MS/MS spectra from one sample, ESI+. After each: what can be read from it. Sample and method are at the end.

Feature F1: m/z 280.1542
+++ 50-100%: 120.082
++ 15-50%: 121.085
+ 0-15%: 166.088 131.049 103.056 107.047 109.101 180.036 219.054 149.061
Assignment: By mass alone: 120.082 C8H10N+. Commonly read as 120.082 (phenylalanine immonium), though other structures fit. Candidate ion formulas, none certain: C15H22NO4+ 0.46. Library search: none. RT = 7.8 min

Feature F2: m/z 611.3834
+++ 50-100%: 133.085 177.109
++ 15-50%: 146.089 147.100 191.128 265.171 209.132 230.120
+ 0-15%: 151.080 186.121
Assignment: Tentative composition C30H59O10S+. A better scan would help confirm this. RT = 6.8 min

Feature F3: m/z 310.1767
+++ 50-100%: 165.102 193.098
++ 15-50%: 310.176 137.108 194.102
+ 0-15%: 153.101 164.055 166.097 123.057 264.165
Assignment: C15H24N3O4+; most likely C15H23N3O4 as [M+H]+. No structure assigned. A better scan would help confirm this. Confidence 0.77. RT = 6.5 min.
Ranked candidates for C15H25N3O5 [M+H-H2O]+: Zelquistinel, CC(O)C(C(N)=O)N1CC2(CCCN2C(=O)OC(C)(C)C)C1=O 11% | not listed 89%
Assigned peaks: 310.176 C15H24N3O4+ precursor | 193.098 C10H13N2O2+ | 166.097 C8H12N3O+ | 165.102 C9H13N2O+ | 153.101 C8H13N2O+

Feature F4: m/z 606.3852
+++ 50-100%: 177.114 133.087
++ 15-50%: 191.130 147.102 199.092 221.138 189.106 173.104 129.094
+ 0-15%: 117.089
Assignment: By mass alone: 147.102 C7H15O3+. Formula: undetermined. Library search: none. RT = 7.1 min

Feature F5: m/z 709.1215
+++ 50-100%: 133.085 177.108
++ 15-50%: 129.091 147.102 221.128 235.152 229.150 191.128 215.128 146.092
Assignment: By mass alone: 147.102 C7H15O3+, 129.091 C7H13O2+. Formula: undetermined. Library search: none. RT = 7.0 min

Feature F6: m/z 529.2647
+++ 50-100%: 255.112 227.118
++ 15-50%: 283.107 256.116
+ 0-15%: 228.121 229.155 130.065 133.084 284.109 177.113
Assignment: Tentative composition C27H37N4O7+. This ion alone may not settle the call. Confidence 0.87. RT = 6.5 min.
Assigned peaks: 283.107 C16H15N2O3+ | 255.112 C15H15N2O2+ | 229.155 C11H21N2O3+ | 227.118 C14H15N2O+ | 130.065 C9H8N+

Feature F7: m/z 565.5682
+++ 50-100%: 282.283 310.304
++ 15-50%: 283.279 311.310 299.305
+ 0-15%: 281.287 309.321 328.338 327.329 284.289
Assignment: Ion formula C36H73N2O2+; adduct and structure open. A better scan would help confirm this. Some main peaks are unassigned, so the spectrum may be mixed. RT = 9.1 min

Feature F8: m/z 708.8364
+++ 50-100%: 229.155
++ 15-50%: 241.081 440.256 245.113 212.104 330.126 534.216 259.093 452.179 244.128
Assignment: Formula: undetermined. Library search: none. RT = 6.3 min

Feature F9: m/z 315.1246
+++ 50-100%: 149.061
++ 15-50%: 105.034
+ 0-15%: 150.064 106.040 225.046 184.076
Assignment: Ion formula C18H19O5+; adduct and structure open. A better scan would help confirm this. RT = 7.9 min

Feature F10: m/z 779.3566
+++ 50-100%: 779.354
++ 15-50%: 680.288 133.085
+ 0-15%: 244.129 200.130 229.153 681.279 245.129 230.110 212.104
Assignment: Tentative composition C37H52N6NaO11+. This ion alone may not settle the call. Confidence 0.75. RT = 6.8 min.
Assigned peaks: 779.354 C37H52N6NaO11+ precursor | 681.279 C34H41N4O11+ (C3H11N2Na lost) | 229.153 C9H22N2NaO3+ | 200.130 C13H16N2+•

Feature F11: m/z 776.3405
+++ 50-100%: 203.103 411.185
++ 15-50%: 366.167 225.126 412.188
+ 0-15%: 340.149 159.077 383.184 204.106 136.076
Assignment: C35H50N7O13+; most likely C35H49N7O13 as [M+H]+. No structure assigned. A better scan would help confirm this. Confidence 0.84. RT = 7.8 min.
Assigned peaks: 136.076 C8H10NO+

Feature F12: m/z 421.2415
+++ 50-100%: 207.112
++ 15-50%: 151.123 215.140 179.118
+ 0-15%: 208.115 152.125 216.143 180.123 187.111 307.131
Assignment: C21H33N4O5+; most likely C21H32N4O5 as [M+H]+. No structure assigned. Class: Carboxylic acids and derivatives. Confidence 0.81. RT = 6.4 min.
Assigned peaks: 215.140 C10H19N2O3+ | 207.112 C11H15N2O2+ | 179.118 C10H15N2O+ | 151.123 C9H15N2+

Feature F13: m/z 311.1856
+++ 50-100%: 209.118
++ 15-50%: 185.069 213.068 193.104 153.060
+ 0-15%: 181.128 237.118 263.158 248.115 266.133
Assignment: Ion formula C17H27O5+; adduct and structure open. A better scan would help confirm this. Some main peaks are unassigned, so the spectrum may be mixed. RT = 7.4 min

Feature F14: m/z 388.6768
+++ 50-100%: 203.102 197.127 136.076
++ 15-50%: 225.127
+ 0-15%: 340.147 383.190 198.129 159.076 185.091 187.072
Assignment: By mass alone: 159.076 C6H11N2O3+, 136.076 C8H10NO+. Commonly read as 136.076 (tyrosine immonium), though other structures fit. Formula: undetermined. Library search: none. RT = 7.1 min

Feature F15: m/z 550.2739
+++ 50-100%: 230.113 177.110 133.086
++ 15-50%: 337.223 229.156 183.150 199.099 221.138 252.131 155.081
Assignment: By mass alone: 133.086 C6H13O3+. Commonly read as 133.086 (polyethylene glycol unit), though other structures fit. Formula: undetermined. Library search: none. RT = 6.7 min

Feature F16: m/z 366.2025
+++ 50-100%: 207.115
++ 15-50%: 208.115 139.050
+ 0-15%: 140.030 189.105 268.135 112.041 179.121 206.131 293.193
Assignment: Ion formula C18H28N3O5+; adduct and structure open. A better scan would help confirm this. RT = 7.7 min

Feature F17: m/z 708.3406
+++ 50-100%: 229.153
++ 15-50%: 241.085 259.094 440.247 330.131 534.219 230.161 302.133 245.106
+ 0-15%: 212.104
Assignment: Formula: undetermined. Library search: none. RT = 6.3 min

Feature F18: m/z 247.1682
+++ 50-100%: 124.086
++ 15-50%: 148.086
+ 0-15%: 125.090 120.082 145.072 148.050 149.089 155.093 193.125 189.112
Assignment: Tentative composition C12H19N6+. This spectrum alone may not be enough to confirm it. Confidence 0.63. RT = 8.8 min.
Assigned peaks: 148.086 C8H10N3+ (C4H9N3 lost) | 124.086 C6H10N3+ | 120.082 C8H10N+

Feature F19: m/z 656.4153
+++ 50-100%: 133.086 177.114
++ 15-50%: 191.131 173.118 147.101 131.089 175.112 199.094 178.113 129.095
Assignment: By mass alone: 133.086 C6H13O3+. Commonly read as 133.086 (polyethylene glycol unit), though other structures fit. Formula: undetermined. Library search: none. RT = 7.0 min

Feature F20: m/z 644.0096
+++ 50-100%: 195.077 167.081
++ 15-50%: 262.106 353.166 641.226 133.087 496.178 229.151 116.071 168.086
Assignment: By mass alone: 133.087 C6H13O3+, 116.071 C5H10NO2+. Commonly read as 133.087 (polyethylene glycol unit), though other structures fit. Formula: undetermined. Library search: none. RT = 6.3 min

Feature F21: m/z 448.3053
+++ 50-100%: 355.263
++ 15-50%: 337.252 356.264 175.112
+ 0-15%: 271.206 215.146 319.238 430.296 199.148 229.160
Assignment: C26H42NO5+; most likely C26H41NO5 as [M+H]+. No structure assigned. Class: Steroids and steroid derivatives. Confidence 0.89. RT = 7.7 min.
Ranked candidates for C26H41NO5 [M+H]+: 7-oxo-glycolithocholate, CC(CCC(=O)NCC(=O)O)C1CCC2C3C(=O)CC4CC(O)CCC4(C)C3CCC12C 11% | CC(CCC(=O)NCC(=O)O)C1CCC2C3CC(=O)C4CC(O)CCC4(C)C3CCC12C (in silico) 6% | not listed 83%
Assigned peaks: 430.296 C26H40NO4+ (H2O lost) | 355.263 C24H35O2+ (C2H7NO3 lost) | 337.252 C24H33O+ | 271.206 C19H27O+ | 229.160 C16H21O+ | 199.148 C15H19+ | 175.112 C12H15O+

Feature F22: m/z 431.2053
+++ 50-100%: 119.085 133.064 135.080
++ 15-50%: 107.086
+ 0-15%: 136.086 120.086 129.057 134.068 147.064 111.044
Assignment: Tentative composition C24H31O7+. Confidence 0.58. RT = 7.6 min.
Assigned peaks: 147.064 C6H11O4+ | 135.080 C9H11O+ | 133.064 C9H9O+ | 119.085 C9H11+ | 111.044 C6H7O2+ | 107.086 C8H11+

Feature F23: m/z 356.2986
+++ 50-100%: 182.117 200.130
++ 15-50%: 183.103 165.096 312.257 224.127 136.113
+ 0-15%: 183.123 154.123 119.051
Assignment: By mass alone: 154.123 C9H16NO+, 136.113 C9H14N+. Formula: undetermined. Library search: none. RT = 8.4 min

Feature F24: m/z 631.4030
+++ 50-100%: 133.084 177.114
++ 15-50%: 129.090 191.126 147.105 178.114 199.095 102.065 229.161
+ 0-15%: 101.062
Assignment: By mass alone: 102.065 C3H8N3O+. Formula: undetermined. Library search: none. RT = 6.9 min

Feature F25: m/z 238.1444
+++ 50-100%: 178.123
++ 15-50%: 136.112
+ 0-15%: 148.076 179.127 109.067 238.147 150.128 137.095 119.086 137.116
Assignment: C13H20NO3+; most likely C13H19NO3 as [M+H]+. No structure assigned. Confidence 0.86. RT = 7.2 min.
Assigned peaks: 178.123 C11H16NO+ (C2H4O2 lost) | 150.128 C10H16N+ (C3H4O3 lost) | 148.076 C9H10NO+ (C4H10O2 lost) | 136.112 C9H14N+

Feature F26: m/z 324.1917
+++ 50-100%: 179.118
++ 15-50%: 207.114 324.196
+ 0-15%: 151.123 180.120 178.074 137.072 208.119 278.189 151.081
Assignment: C16H26N3O4+; most likely C16H25N3O4 as [M+H]+. No structure assigned. Class: Carboxylic acids and derivatives. A better scan would help confirm this. Confidence 0.83. RT = 6.9 min.
Assigned peaks: 179.118 C10H15N2O+ | 178.074 C9H10N2O2+• | 151.123 C9H15N2+

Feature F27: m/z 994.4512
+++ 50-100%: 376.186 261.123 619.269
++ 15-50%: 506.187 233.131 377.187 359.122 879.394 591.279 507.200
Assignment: Tentative composition C47H64N9O15+. Confidence 0.61. RT = 6.8 min.
Assigned peaks: 261.123 C14H17N2O3+ | 233.131 C18H17+

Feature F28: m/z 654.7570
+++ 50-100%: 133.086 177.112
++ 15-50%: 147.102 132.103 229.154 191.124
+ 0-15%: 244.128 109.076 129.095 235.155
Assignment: By mass alone: 147.102 C7H15O3+, 109.076 C6H9N2+. Formula: undetermined. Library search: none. RT = 7.2 min

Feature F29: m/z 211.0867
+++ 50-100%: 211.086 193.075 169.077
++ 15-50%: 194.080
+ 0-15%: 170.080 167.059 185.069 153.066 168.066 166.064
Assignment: Tentative composition C13H11N2O+. This spectrum alone may not be enough to confirm it. Confidence 0.57. RT = 7.3 min.
Ranked candidates for C13H10N2O [M+H]+: 1-acetyl beta carboline, CC(=O)c1nccc2c1[nH]c1ccccc12 51% | not listed 49%
Assigned peaks: 211.086 C13H11N2O+ precursor | 193.075 C13H9N2+ (H2O lost) | 185.069 C11H9N2O+ (C2H2 lost) | 169.077 C11H9N2+ (C2H2O lost)

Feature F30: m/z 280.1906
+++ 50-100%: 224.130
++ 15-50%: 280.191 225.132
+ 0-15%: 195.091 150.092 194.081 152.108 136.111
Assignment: Tentative composition C16H26NO3+. A better scan would help confirm this. RT = 8.6 min

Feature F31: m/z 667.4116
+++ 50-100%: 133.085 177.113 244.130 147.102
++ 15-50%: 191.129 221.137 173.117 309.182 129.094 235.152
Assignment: By mass alone: 173.117 C9H17O3+. Formula: undetermined. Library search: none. RT = 6.9 min

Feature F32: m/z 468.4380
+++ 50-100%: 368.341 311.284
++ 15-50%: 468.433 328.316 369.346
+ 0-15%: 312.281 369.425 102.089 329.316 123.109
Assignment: Tentative composition C29H58NO3+. A better scan would help confirm this. RT = 8.2 min

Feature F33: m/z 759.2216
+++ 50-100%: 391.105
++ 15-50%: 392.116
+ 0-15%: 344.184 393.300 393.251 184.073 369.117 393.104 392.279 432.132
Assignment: C42H42NaO8P2+; most likely C21H21O4P as [2M+Na]+. No structure assigned. Class: Organic phosphoric acids and derivatives. This ion alone may not settle the call. Confidence 0.83. RT = 9.0 min

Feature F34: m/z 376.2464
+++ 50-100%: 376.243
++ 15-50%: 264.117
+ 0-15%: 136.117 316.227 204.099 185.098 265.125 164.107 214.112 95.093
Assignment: Tentative composition C20H35NNaO4+. A better scan would help confirm this. RT = 9.0 min

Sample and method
Species: Cutibacterium acnes
MS platform: maXis
Preparation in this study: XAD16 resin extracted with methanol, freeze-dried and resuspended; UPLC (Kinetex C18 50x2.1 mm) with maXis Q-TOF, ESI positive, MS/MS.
Material: culture XAD16 extract
Strain: KPA171202
Medium: BHI with XAD16
Extract: methanol-water (4:1)
Treatment: monoculture
Method: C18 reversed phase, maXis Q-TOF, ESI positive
Setting: anaerobic
Project: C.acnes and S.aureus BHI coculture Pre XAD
